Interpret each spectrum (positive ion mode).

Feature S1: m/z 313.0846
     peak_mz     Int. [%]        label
    103.0380           34    C4H7O3+
    140.0158           57   C6H6NOS+
    166.0312           56   C8H8NOS+
    182.0243           29
    208.0418          100 C10H10NO2S+
    225.0687           34 C10H13N2O2S+ (C3H4O3 lost)
    271.0701           28
    295.0711           28 C13H15N2O4S+ (H2O lost)
    297.1548           76
    313.0852           66  precursor
Identity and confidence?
[M+H]+ of C13H16N2O5S, probably Acetaminophen mercapturate, CC(=O)Nc1ccc(O)c(SCC(NC(C)=O)C(=O)O)c1. Likely class: Carboxylic acids and derivatives. Estimated probability 0.70. Observed at 2.4 min.
Structure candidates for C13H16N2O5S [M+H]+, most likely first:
- Acetaminophen mercapturate, CC(=O)Nc1ccc(O)c(SCC(NC(C)=O)C(=O)O)c1, p=0.70
- other, p=0.30

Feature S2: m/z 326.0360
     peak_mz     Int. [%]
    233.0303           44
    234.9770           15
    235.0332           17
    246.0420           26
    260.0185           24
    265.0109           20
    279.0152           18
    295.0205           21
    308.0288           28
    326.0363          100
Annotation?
Ion formula probably C11H12N5O3S2+. Observed at 2.4 min.

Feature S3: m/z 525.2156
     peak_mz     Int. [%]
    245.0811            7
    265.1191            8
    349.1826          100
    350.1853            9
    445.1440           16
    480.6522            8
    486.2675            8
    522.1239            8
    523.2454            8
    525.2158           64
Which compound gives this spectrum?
Ion C20H38NaO14+, likely [M+Na]+ of C20H38O14; structure open. A better scan would help confirm this. Estimated probability 0.77. Observed at 2.5 min.
Structure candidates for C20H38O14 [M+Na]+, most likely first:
- O=C(O)C1OC(OCCOCCOCCOCCOCCOCCOCCO)C(O)C(O)C1O (in silico), p=0.12
- other, p=0.88

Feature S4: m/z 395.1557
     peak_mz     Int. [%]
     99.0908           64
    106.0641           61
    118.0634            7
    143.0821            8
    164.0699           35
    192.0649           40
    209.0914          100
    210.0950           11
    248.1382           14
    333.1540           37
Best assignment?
Candidate ion formulas, none certain: C17H23N4O7+ (89% of fragment height). Low-mass fragments fit 106.0641 C7H8N+, 99.0908 C5H11N2+. Observed at 2.3 min.

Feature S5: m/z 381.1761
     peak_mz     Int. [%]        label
     99.0911          100   C5H11N2+
    106.0637           79     C7H8N+
    143.0823           21
    148.0710           32 C4H10N3O3+
    150.0900           67   C9H12NO+
    193.0943           44
    195.1132           82
    248.1372           25 C13H18N3O2+
    276.1340           26
    319.1829           30
Identity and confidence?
Ion C17H25N4O6+, likely [M+H]+ of C17H24N4O6; structure open. A better scan would help confirm this. Estimated probability 0.82. Observed at 2.3 min.
Structure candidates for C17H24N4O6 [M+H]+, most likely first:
- O=C1CCC(C(=O)NCC(=O)N2CCCC2C(=O)N2CCCC2C(=O)O)N1 (in silico), p=0.15
- other, p=0.85

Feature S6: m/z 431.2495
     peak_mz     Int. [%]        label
    132.0639           64  C5H10NO3+
    173.1264            8 C8H17N2O2+
    183.1104           29 C9H15N2O2+
    201.1222           32 C9H17N2O3+
    231.1324           31 C10H19N2O4+
    272.2002            7  C18H26NO+
    282.1812           69
    283.1773           13 C18H23N2O+
    300.1892           46 C14H26N3O4+
    431.2502          100  precursor
Best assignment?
Ion C19H35N4O7+, likely [M+H]+ of C19H34N4O7; structure open. Estimated probability 0.79. Observed at 2.3 min.

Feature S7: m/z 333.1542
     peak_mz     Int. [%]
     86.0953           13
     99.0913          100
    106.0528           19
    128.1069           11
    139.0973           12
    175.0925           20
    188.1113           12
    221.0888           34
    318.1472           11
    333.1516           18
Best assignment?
Low-mass fragments fit 128.1069 C7H14NO+, 99.0913 C5H11N2+, 86.0953 C5H12N+. Observed at 2.3 min.

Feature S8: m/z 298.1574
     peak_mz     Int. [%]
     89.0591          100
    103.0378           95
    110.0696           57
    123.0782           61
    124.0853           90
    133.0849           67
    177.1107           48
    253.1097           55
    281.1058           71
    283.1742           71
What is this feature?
Low-mass fragments fit 89.0591 C4H9O2+. Commonly read as 89.0591 (polyethylene glycol unit), though other structures fit. Observed at 2.4 min.

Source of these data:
Sample origin: Homo sapiens
Acquired on: maXis impact HD
This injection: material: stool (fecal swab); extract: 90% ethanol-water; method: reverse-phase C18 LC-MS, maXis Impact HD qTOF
Project: American Gut Phase 1 - Metabolomics
Tags: human, stool, fecal, metabolome
